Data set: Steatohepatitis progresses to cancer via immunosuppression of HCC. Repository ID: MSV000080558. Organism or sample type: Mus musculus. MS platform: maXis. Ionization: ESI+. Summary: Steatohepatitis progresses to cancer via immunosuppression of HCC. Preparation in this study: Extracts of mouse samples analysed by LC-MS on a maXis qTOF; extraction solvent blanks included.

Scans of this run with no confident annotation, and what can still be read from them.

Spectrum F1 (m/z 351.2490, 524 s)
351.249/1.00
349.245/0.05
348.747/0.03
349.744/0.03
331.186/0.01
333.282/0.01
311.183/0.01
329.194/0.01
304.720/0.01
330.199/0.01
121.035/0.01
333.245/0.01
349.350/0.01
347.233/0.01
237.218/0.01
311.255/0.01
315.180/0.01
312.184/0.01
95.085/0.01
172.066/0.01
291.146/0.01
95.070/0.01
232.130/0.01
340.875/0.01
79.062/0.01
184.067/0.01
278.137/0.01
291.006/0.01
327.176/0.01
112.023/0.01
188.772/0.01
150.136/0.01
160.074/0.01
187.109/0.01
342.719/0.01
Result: Composition C19H36NaO4+; not identified further. This ion alone may not settle the call.

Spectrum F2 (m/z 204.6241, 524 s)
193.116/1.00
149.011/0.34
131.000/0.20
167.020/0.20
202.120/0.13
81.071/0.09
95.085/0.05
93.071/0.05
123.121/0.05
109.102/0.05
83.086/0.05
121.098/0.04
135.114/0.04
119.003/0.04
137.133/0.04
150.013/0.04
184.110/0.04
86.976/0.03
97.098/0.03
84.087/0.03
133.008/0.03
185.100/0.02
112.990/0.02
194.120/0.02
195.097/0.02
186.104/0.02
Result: No annotation.

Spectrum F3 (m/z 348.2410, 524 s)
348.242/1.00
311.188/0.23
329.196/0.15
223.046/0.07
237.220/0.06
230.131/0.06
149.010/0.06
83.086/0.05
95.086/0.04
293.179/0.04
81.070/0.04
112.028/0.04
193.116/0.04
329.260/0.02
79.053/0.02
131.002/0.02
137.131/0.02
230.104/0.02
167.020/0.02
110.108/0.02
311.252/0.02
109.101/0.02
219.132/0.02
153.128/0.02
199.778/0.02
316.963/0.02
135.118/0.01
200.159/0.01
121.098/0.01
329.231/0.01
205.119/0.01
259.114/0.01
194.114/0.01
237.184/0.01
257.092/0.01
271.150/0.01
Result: Fragments with one fitting formula: 153.128 C10H17O+, 95.086 C7H11+, 83.086 C6H11+, 81.070 C6H9+.

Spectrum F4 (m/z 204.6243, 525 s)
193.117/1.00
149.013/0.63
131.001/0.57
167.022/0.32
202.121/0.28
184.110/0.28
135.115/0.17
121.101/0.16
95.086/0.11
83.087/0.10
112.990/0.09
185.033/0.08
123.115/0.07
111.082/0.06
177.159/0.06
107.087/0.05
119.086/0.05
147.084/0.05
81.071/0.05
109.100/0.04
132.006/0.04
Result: Unknown.

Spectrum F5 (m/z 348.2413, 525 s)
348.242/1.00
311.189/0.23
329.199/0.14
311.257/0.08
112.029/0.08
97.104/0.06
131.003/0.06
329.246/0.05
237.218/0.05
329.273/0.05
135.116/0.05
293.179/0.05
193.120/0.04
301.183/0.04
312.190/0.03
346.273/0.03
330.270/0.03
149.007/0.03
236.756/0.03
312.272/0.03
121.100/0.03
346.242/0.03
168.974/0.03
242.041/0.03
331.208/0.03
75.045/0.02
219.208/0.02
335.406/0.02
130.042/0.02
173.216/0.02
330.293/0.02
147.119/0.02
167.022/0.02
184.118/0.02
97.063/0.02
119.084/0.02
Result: Fragments with one fitting formula: 75.045 C3H7O2+.

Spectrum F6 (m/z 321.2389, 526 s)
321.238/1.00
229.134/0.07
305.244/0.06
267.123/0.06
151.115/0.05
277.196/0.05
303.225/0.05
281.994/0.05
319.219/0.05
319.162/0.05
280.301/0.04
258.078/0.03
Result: Tentative composition C20H33O3+. This scan alone may not settle the call.

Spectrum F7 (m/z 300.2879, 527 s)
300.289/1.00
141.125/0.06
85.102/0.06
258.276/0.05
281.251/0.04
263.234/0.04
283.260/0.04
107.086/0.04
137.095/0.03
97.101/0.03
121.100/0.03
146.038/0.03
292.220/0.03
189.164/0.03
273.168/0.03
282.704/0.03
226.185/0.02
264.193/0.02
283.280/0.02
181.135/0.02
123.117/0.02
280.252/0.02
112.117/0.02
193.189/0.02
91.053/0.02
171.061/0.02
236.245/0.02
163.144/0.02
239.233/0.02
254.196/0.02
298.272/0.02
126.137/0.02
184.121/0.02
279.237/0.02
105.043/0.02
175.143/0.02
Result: Losses from the precursor: NH3 to 283.260, C2H2O to 258.276. Fragments: 141.125 C9H17O+, 85.102 C6H13+. Tentative composition C18H38NO2+.

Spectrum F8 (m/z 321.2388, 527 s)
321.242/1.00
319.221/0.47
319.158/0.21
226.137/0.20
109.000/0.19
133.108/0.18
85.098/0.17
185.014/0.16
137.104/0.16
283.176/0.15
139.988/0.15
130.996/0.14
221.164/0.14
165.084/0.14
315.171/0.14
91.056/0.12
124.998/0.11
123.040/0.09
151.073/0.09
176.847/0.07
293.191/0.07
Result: Tentative composition C20H33O3+. This scan alone may not settle the call. Some main peaks are unassigned, so the spectrum may be mixed.

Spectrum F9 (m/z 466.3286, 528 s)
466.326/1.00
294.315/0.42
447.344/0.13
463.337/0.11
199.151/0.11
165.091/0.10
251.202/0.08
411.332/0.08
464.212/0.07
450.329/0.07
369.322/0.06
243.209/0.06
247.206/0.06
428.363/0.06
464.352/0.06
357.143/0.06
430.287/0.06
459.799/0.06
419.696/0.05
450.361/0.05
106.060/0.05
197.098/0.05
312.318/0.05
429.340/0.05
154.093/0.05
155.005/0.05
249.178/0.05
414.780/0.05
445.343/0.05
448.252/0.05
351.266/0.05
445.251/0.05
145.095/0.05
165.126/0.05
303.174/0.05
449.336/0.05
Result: Composition C23H49NO6P+; not identified further. This scan alone may not settle the call.

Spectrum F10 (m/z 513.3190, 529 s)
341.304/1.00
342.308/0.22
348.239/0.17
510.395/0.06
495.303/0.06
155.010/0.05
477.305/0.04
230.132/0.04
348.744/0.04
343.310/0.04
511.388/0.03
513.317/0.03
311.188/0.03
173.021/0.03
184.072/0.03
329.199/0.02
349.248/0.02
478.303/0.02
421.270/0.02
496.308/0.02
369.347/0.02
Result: Assigned ions: 495.303 C24H48O8P+, 341.304 C21H41O3+, 155.010 C3H8O5P+. Probably LPG 18:0, C24H49O9P, as [M+H]+. Estimated probability 0.71.

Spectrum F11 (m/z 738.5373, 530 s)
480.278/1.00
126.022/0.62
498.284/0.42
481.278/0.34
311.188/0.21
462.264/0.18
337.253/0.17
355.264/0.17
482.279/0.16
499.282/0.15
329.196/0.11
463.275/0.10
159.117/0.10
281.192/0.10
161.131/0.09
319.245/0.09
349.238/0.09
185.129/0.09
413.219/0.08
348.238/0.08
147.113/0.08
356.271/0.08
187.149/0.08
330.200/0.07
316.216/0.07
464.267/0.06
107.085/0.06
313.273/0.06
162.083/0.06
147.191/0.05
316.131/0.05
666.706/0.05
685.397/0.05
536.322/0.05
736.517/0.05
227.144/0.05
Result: Tentative composition C42H77NO7P+. This ion alone may not settle the call. Estimated probability 0.54.

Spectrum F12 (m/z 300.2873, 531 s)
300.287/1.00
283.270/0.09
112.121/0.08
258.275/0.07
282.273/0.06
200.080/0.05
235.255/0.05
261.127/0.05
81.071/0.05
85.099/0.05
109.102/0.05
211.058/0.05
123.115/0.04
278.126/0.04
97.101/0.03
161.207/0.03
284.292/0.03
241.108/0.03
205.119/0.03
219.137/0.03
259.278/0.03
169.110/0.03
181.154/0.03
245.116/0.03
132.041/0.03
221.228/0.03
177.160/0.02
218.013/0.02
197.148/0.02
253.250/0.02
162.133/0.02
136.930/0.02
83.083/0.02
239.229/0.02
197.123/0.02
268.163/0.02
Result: Losses from the precursor: C2H2O to 258.275. Peaks explained: 258.275 C16H36NO+, 81.071 C6H9+. Tentative composition C18H38NO2+.

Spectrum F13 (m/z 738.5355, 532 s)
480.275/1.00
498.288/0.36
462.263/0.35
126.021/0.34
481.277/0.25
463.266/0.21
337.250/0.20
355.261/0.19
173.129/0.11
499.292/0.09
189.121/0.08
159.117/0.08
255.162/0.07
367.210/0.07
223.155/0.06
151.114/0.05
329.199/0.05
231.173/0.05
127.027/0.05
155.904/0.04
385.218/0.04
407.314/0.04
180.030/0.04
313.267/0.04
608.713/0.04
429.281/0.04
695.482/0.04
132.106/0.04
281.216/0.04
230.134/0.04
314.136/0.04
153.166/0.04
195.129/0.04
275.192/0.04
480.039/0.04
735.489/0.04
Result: Tentative composition C42H77NO7P+. This ion alone may not settle the call. Some main peaks are unassigned, so the spectrum may be mixed.

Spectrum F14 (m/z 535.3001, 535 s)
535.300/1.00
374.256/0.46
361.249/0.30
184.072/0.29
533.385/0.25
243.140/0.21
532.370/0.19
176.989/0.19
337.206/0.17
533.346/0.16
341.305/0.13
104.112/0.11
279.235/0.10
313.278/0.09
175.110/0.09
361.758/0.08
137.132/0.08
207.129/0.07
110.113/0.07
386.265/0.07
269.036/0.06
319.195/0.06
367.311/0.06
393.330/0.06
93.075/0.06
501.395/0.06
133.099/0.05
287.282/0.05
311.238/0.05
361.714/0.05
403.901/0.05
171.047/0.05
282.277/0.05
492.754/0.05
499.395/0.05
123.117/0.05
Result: Fragments with one fitting formula: 123.117 C9H15+.

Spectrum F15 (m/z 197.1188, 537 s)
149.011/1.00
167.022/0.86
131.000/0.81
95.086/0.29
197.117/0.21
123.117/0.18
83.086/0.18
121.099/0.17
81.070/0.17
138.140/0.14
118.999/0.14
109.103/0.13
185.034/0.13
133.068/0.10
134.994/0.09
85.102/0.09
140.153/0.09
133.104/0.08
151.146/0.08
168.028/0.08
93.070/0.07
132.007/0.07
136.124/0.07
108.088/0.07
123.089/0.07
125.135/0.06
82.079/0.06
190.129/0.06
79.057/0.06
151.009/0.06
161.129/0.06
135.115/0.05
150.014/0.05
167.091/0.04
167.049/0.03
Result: Fragments with one fitting formula: 95.086 C7H11+, 85.102 C6H13+, 83.086 C6H11+.

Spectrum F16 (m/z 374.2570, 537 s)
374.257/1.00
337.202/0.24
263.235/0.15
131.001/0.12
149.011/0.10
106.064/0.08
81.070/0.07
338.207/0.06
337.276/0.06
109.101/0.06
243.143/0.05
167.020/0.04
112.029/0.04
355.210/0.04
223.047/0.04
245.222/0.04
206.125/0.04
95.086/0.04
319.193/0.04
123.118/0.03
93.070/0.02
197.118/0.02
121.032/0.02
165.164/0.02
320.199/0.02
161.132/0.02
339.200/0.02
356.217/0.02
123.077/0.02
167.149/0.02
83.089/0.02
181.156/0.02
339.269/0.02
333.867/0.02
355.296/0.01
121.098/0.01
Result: Fragments with one fitting formula: 165.164 C12H21+, 123.118 C9H15+, 95.086 C7H11+, 93.070 C7H9+, 81.070 C6H9+.
